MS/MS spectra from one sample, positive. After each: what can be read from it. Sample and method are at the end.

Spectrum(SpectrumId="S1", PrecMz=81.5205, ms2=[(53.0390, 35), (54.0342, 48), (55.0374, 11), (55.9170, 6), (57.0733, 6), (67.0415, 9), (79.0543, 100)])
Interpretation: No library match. No confident formula. Retention time: 172 s.

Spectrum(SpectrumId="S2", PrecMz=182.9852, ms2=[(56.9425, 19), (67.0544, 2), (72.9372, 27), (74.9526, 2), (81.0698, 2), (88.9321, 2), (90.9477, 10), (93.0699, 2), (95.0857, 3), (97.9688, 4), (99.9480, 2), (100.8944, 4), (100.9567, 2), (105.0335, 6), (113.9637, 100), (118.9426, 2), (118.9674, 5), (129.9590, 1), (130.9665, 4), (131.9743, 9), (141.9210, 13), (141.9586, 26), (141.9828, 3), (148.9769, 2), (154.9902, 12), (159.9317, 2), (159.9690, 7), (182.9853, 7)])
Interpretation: Likely inorganic or metal-containing ion. Confidence 0.80. Retention time: 172 s.

Spectrum(SpectrumId="S3", PrecursorCharge="1+", PrecMz=522.2831, ms2=[(55.0546, 16, "C4H7+"), (57.0339, 3), (57.0702, 4), (60.0446, 3), (60.0810, 8, "C3H10N+"), (67.0544, 34, "C5H7+"), (69.0700, 21, "C5H9+"), (79.0542, 7, "C6H7+"), (81.0700, 36, "C6H9+"), (83.0856, 11, "C6H11+"), (86.0964, 28, "C5H12N+"), (88.0393, 25, "C3H6NO2+"), (91.0543, 7, "C7H7+"), (93.0700, 11, "C7H9+"), (95.0856, 26, "C7H11+"), (97.1012, 3), (98.9840, 15, "H4O4P+"), (104.1069, 26, "C5H14NO+"), (106.0500, 12, "C3H8NO3+"), (109.1011, 13, "C8H13+"), (124.9998, 23, "C2H6O4P+"), (133.1015, 4), (155.0105, 8, "C3H8O5P+"), (173.0213, 3), (184.0734, 91, "C5H15NO4P+"), (263.2372, 8, "C18H31O+"), (337.2736, 100, "C21H37O3+"), (350.2703, 3)])
Interpretation: A weak lead: LPS 18:2, C24H44NO9P, [M+H]+. Confidence 0.69. Retention time: 174 s.

Spectrum(SpectrumId="S4", PrecursorCharge="1+", PrecMz=259.1902, ms2=[(55.0547, 39, "C4H7+"), (57.0702, 24, "C4H9+"), (59.0493, 4), (67.0545, 4), (71.0857, 29, "C5H11+"), (81.0697, 4), (83.0492, 20, "C5H7O+"), (95.0854, 5, "C7H11+"), (101.0597, 100, "C5H9O2+"), (105.0700, 5, "C8H9+"), (111.0441, 72, "C6H7O2+"), (127.0500, 26), (129.0546, 68, "C6H9O3+"), (147.0653, 44, "C6H11O4+"), (240.8342, 4)])
Interpretation: Likely Mono(2-ethylhexyl) adipate, CCCCC(CC)COC(=O)CCCCC(=O)O or a close isomer (C14H26O4, [M+H]+). Likely class: Fatty Acyls. Confidence 0.82. Retention time: 175 s.
Candidates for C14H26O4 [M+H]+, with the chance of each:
  Mono(2-ethylhexyl) adipate, CCCCC(CC)COC(=O)CCCCC(=O)O (0.40)
  Diisobutyl adipate, CC(C)COC(=O)CCCCC(=O)OCC(C)C (0.04)
  something else (0.56)

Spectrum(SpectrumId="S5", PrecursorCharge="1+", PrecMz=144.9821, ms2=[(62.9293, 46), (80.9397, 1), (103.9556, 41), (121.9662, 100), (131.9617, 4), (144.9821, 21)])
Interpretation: Likely inorganic or metal-containing ion. Confidence 0.80. Retention time: 177 s.

Spectrum(SpectrumId="S6", PrecursorCharge="1+", PrecMz=332.2065, ms2=[(57.0702, 85, "C4H9+"), (58.0653, 22), (67.0541, 21, "C5H7+"), (69.0699, 16, "C5H9+"), (71.0855, 46, "C5H11+"), (81.0698, 48, "C6H9+"), (83.0852, 12, "C6H11+"), (85.1011, 19, "C6H13+"), (91.0542, 74, "C7H7+"), (95.0855, 66, "C7H11+"), (97.1011, 20, "C7H13+"), (106.0497, 16), (109.1014, 24, "C8H13+"), (113.0596, 70, "C6H9O2+"), (170.9132, 19), (181.9297, 57), (183.9303, 18), (227.9354, 100), (228.9395, 14), (229.9360, 26), (240.2690, 16), (283.9620, 66), (285.9641, 38), (302.1728, 83), (313.9710, 55), (315.9710, 21), (316.1896, 19), (317.1963, 21)])
Interpretation: Tentative composition C16H30NO6+. This spectrum alone may not be enough to confirm it. Confidence 0.73. Retention time: 179 s.

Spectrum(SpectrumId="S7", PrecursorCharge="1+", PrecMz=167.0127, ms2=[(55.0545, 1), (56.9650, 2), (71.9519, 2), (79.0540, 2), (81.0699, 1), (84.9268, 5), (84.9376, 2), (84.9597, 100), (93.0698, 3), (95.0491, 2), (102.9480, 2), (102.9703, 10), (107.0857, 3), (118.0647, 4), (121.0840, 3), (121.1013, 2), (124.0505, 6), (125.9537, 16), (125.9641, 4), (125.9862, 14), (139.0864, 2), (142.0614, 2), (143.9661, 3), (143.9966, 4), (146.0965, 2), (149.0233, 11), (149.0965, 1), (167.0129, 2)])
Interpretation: Likely inorganic or metal-containing ion. Confidence 0.80. Retention time: 179 s.

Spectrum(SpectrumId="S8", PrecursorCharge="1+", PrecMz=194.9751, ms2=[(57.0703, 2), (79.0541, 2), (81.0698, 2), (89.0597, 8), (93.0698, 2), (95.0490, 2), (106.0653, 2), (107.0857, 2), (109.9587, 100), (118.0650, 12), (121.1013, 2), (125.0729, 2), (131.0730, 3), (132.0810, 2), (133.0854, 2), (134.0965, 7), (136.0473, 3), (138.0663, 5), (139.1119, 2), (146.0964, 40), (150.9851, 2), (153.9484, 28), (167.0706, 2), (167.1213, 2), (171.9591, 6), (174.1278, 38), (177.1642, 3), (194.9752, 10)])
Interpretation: Likely inorganic or metal-containing ion. This scan alone may not settle the call. Confidence 0.78. Retention time: 180 s.

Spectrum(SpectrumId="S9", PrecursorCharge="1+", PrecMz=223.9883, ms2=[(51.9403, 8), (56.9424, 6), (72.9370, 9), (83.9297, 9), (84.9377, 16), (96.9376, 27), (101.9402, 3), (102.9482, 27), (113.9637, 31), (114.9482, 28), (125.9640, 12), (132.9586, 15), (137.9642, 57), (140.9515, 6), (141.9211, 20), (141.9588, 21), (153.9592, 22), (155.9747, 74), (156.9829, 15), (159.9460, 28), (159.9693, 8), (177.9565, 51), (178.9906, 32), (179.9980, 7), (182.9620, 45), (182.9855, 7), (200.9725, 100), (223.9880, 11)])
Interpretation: Likely inorganic or metal-containing ion. This scan alone may not settle the call. Confidence 0.78. Retention time: 183 s.

Spectrum(SpectrumId="S10", PrecursorCharge="1+", PrecMz=219.1742, ms2=[(55.0544, 4, "C4H7+"), (57.0702, 24, "C4H9+"), (67.0542, 2, "C5H7+"), (69.0334, 5, "C4H5O+"), (69.0699, 2, "C5H9+"), (79.0543, 2, "C6H7+"), (81.0697, 2, "C6H9+"), (87.0437, 1), (89.0593, 4), (91.0542, 2, "C7H7+"), (93.0697, 5, "C7H9+"), (95.0854, 2, "C7H11+"), (105.0698, 2, "C8H9+"), (109.1008, 1), (113.0596, 33), (119.0856, 3, "C9H11+"), (121.1012, 7, "C9H13+ (C6H10O lost)"), (133.1011, 2, "C10H13+ (C5H10O lost)"), (135.0802, 1), (135.1167, 2, "C10H15+ (C5H8O lost)"), (149.1323, 2, "C11H17+ (C4H6O lost)"), (161.1323, 4, "C12H17+ (C3H6O lost)"), (163.1118, 4, "C11H15O+ (C4H8 lost)"), (164.0166, 1), (177.1279, 1, "C12H17O+ (C3H6 lost)"), (195.9970, 2), (203.1430, 14, "C14H19O+ (CH4 lost)"), (219.1741, 100, "C15H23O+ (precursor)")])
Interpretation: The ion is C15H23O+. Confidence 1.00. Retention time: 183 s.

Spectrum(SpectrumId="S11", PrecursorCharge="1+", PrecMz=548.2971, ms2=[(55.0545, 21, "C4H7+"), (57.0339, 10, "C3H5O+"), (57.0701, 30, "C4H9+"), (60.0445, 11, "C2H6NO+"), (67.0544, 54, "C5H7+"), (69.0700, 25, "C5H9+"), (71.0854, 11, "C5H11+"), (79.0542, 22, "C6H7+"), (81.0700, 54, "C6H9+"), (83.0854, 8, "C6H11+"), (88.0393, 53, "C3H6NO2+"), (91.0540, 11, "C7H7+"), (93.0698, 18, "C7H9+"), (95.0855, 35, "C7H11+"), (98.9843, 39), (106.0498, 19, "C3H8NO3+"), (109.1011, 10, "C8H13+"), (120.9659, 20), (121.1012, 20, "C9H13+"), (195.0032, 19, "C3H9NaO6P+"), (207.9978, 44, "C3H8NNaO6P+"), (289.2535, 19, "C20H33O+"), (341.3052, 51, "C21H41O3+"), (363.2890, 100, "C23H39O3+"), (443.2546, 32), (461.2643, 93, "C21H43NaO7P+ (C3H5NO2 lost)"), (530.5278, 9), (548.2964, 68, "C24H48NNaO9P+ (precursor)")])
Interpretation: A weak lead: LPS 18:0, C24H48NO9P, [M+Na]+. This scan alone may not settle the call. Confidence 0.56. Retention time: 184 s.

Spectrum(SpectrumId="S12", PrecursorCharge="1+", PrecMz=347.2477, ms2=[(57.0701, 1), (118.0653, 5, "C8H8N+"), (132.0807, 13, "C9H10N+"), (144.0813, 1), (145.0885, 3), (146.0964, 1), (158.0970, 3), (159.1042, 4), (174.1276, 100, "C12H16N+"), (317.2016, 4, "C22H25N2+ (C2H6 lost)"), (331.2188, 1), (332.2203, 1), (347.2489, 72, "C24H31N2+ (precursor)")])
Interpretation: Tentatively 2,2,4-Trimethyl-1,2-dihydroquinoline, CC1=CC(C)(C)Nc2ccccc21 (C12H15N, [2M+H]+). This ion alone may not settle the call. Confidence 0.55. Retention time: 186 s.

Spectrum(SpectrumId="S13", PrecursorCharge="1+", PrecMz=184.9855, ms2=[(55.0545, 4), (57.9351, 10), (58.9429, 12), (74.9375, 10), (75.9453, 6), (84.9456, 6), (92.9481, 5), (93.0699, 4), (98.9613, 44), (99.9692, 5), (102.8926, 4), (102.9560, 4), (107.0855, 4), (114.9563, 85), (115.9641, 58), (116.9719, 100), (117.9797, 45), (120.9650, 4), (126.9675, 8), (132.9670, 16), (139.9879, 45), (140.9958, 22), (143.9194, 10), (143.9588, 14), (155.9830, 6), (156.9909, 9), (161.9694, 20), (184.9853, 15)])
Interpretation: Likely inorganic or metal-containing ion. Confidence 0.80. Retention time: 189 s.

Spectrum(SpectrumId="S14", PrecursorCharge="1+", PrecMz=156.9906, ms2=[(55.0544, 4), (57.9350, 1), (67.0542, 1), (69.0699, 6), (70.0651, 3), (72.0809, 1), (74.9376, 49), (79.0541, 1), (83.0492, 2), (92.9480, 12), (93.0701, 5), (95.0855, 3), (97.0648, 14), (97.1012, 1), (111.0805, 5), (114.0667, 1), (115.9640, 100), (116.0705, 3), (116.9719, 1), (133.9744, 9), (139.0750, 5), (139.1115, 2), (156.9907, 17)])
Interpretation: Likely inorganic or metal-containing ion. Confidence 0.80. Retention time: 190 s.

Spectrum(SpectrumId="S15", PrecursorCharge="1+", PrecMz=174.1276, ms2=[(57.0701, 1, "C4H9+"), (70.9357, 1), (82.0653, 1), (82.9280, 1), (84.0442, 1), (86.0963, 2, "C5H12N+ (C7H4 lost)"), (91.0542, 1), (106.0651, 4, "C7H8N+ (C5H8 lost)"), (116.9310, 1), (118.0651, 14, "C8H8N+ (C4H8 lost)"), (123.9548, 2), (130.0648, 1, "C9H8N+ (C3H8 lost)"), (131.0730, 3, "C9H9N+•"), (132.0808, 26, "C9H10N+ (C3H6 lost)"), (132.1020, 1), (132.9553, 3), (134.0962, 1), (139.1129, 1), (144.0808, 7, "C10H10N+ (C2H6 lost)"), (145.0887, 5, "C10H11N+•"), (146.0598, 1), (146.0963, 12, "C10H12N+ (C2H4 lost)"), (150.9653, 1), (156.0660, 1), (156.1031, 1), (158.0964, 4, "C11H12N+ (CH4 lost)"), (159.1040, 7, "C11H13N+•"), (174.1277, 100, "C12H16N+ (precursor)")])
Interpretation: [M+H]+ of C12H15N, probably 2,2,4-Trimethyl-1,2-dihydroquinoline, CC1=CC(C)(C)Nc2ccccc21. Confidence 0.85. Retention time: 190 s.
Candidates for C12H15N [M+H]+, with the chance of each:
  2,2,4-Trimethyl-1,2-dihydroquinoline, CC1=CC(C)(C)Nc2ccccc21 (0.85)
  something else (0.15)

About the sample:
Acquired on: Q Exactive
Run type: blank
Method: Q Exactive, positive mode, ddMS2
Dataset: Mice GIMap Oesophagus Positive
